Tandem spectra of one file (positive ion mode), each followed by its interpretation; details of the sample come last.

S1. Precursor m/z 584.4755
97.1012:4[C7H13+] 111.1167:6[C8H15+] 117.0920:11[C6H13O2+] 127.1506:6 133.0869:100 134.0904:11 135.1010:4 141.1644:4[C10H21+] 155.1787:6[C11H23+] 161.1202:5 175.0965:7[C8H15O4+] 177.1127:69 178.1147:7 195.1201:4 197.2272:11[C14H29+] 221.1398:13[C10H21O5+] 239.1540:5 241.2516:5[C16H33O+] 265.1638:9[C12H25O6+] 283.1759:7[C12H27O7+] 284.1790:5 285.2778:16[C18H37O2+] 286.2845:4 309.1917:3 327.2036:4 329.3055:9 330.3083:5 371.2264:26[C16H35O9+] 372.2281:4 501.3756:38 502.3797:26 503.3802:6 523.4271:6 567.4467:29[C30H63O9+ loss of NH3] 568.4523:14 584.4730:9[precursor]
[M+NH4]+ of C30H62O9; a weak lead is CCCCCCCCCCCCCCOCCOCCOCCOCCOCCOCCOCCOCCO or something close to it. RT 565 s.
Chance of each structure for C30H62O9 [M+NH4]+: CCCCCCCCCCCCCCOCCOCCOCCOCCOCCOCCOCCOCCO (0.51); not listed (0.49)

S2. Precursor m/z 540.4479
111.1184:4[C8H15+] 113.1327:5[C8H17+] 117.0934:8 127.1478:8[C9H19+] 131.0712:5[C6H11O3+] 133.0867:100 134.0899:11 141.1631:10[C10H21+] 177.1129:61 178.1146:7 195.1221:9[C8H19O5+] 197.2271:10[C14H29+] 221.1378:18 239.1480:15[C10H23O6+] 241.2532:9[C16H33O+] 283.1771:8[C12H27O7+] 285.2805:15[C18H37O2+] 286.2855:7 327.2028:43[C14H31O8+] 329.3061:9 457.3504:18 458.3532:9 523.4218:24[C28H59O8+ loss of NH3] 524.4242:14 540.4484:4[precursor]
Likely formula C28H58O8 ([M+NH4]+, ion C28H62NO8+). This scan alone may not settle the call. RT 565 s.
Chance of each structure for C28H58O8 [M+NH4]+: CCCCCCCCCCCCCCOCCOCCOCCOCCOCCOCCOCCO (0.36); not listed (0.64)

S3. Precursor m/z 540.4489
113.1333:4 127.1502:5 131.0722:4 133.0868:100 134.0918:7 135.1049:4 141.1650:9[C10H21+] 155.1821:5 175.0972:5[C8H15O4+] 177.1125:59 178.1156:7 179.1261:5[C8H19O4+] 195.1220:6[C8H19O5+] 197.2254:12[C14H29+] 198.2350:4 221.1414:12 222.1434:4 239.1508:7[C10H23O6+] 241.2532:5[C16H33O+] 283.1722:8 285.2765:7[C18H37O2+] 309.1889:4 327.2002:22[C14H31O8+] 328.2069:6 329.3055:7 457.3476:7 479.3939:5[C26H55O7+ loss of C2H7NO] 480.3955:4 523.4227:33[C28H59O8+ loss of NH3] 524.4234:9 540.4499:4[precursor]
Likely formula C28H58O8 ([M+NH4]+, ion C28H62NO8+). This scan alone may not settle the call. RT 568 s.
Chance of each structure for C28H58O8 [M+NH4]+: CCCCCCCCCCCCCCOCCOCCOCCOCCOCCOCCOCCO (0.36); not listed (0.64)

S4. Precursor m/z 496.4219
89.0605:6 97.1021:6[C7H13+] 113.1303:5 117.0921:4[C6H13O2+] 127.1487:10[C9H19+] 133.0869:100 134.0897:13 141.1632:6[C10H21+] 155.1782:6[C11H23+] 177.1133:55 178.1139:7 195.1227:15[C8H19O5+] 197.2259:13[C14H29+] 221.1354:6 239.1503:12[C10H23O6+] 241.2498:6[C16H33O+] 265.1701:7 283.1756:53[C12H27O7+] 284.1825:8 285.2800:17 329.2990:4 435.3655:6[C24H51O6+ loss of C2H7NO] 479.3920:17[C26H55O7+ loss of NH3] 480.3980:11
Likely formula C26H54O7 ([M+NH4]+, ion C26H58NO7+). Likely class: Organooxygen compounds. This scan alone may not settle the call. RT 569 s.
Chance of each structure for C26H54O7 [M+NH4]+: 3,6,9,12,15,18-Hexaoxadotriacontan-1-ol, CCCCCCCCCCCCCCOCCOCCOCCOCCOCCOCCO (0.35); CCCCCCCCCCCCC(C)OCCOCCOCCOCCOCCOCCO (in silico) (0.06); not listed (0.59)

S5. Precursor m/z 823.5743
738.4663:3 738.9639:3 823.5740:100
Likely formula C41H84O14 ([M+Na]+, ion C41H84NaO14+). Likely class: Organooxygen compounds. Another ion of the same compound would help confirm this. RT 581 s.

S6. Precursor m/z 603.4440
102.0670:1 133.0856:3 144.0789:2 166.0910:2 177.1131:4 377.2186:2[C16H34NaO8+] 601.3856:2 603.4445:100[precursor]
Likely formula C31H64O9 ([M+Na]+, ion C31H64NaO9+). RT 590 s.
Chance of each structure for C31H64O9 [M+Na]+: CCCCCCCCCCCCCOCCOCCOCCOCCOCCOCCOCCOCCOCC (0.16); CCCCCCCCCCCCCCCOCCOCCOCCOCCOCCOCCOCCOCCO (0.05); CCCCCCCCCCCCOCC(C)OCC(C)OCC(C)OCCOCCOCCOCCOCCO (0.04); not listed (0.75)

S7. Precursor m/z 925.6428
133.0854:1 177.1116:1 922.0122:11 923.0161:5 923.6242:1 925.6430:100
Tentative composition C46H94NaO16+. Another ion of the same compound would help confirm this. RT 604 s.

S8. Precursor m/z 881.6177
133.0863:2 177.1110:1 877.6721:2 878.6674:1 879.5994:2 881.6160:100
Ion formula C44H90NaO15+; adduct and structure open. Another ion of the same compound would help confirm this. RT 606 s.

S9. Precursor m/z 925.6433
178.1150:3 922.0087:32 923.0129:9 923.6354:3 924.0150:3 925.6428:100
Tentative composition C46H94NaO16+. Another ion of the same compound would help confirm this. RT 606 s.

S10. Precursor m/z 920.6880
133.0857:100 177.1132:85 221.1382:23[C10H21O5+] 309.1978:22 920.6918:72[precursor]
Likely formula C46H94O16 ([M+NH4]+, ion C46H98NO16+). This scan alone may not settle the call. RT 606 s.
Chance of each structure for C46H94O16 [M+NH4]+: CCCCCCCCCCCCCCCCOCCOCCOCCOCCOCCOCCOCCOCCOCCOCCOCCOCCOCCOCCOCCO (0.16); not listed (0.84)

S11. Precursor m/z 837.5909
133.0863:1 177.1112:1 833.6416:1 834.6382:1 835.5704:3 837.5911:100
Tentative composition C42H86NaO14+. Another ion of the same compound would help confirm this. RT 607 s.

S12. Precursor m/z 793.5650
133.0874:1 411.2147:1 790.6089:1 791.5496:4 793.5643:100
Tentative composition C40H82NaO13+. Another ion of the same compound would help confirm this. RT 612 s.

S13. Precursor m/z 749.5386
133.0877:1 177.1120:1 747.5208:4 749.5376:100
Ion formula C38H78NaO12+; adduct and structure open. Another ion of the same compound would help confirm this. RT 612 s.

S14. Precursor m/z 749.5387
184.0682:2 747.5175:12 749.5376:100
Ion formula C38H78NaO12+; adduct and structure open. Another ion of the same compound would help confirm this. RT 615 s.

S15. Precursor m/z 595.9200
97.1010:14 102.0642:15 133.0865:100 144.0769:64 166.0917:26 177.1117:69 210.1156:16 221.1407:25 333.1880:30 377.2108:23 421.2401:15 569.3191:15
Small ions: 102.0642 C3H8N3O+, 97.1010 C7H13+. Formula: undetermined. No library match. RT 648 s.

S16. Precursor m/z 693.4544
189.1146:2 211.0950:9 227.1285:2[C12H19O4+] 437.2161:9[C21H34NaO8+] 438.2234:3 483.3703:4 505.3490:13 506.3513:4 693.4545:100[precursor]
Tentative composition C37H66NaO10+. RT 650 s.

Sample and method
Species named by the depositors: Homo sapiens
Mass spectrometer: maXis
Sample: material: child mattress dust; health: asthma
Project: Mattress Dust
MassIVE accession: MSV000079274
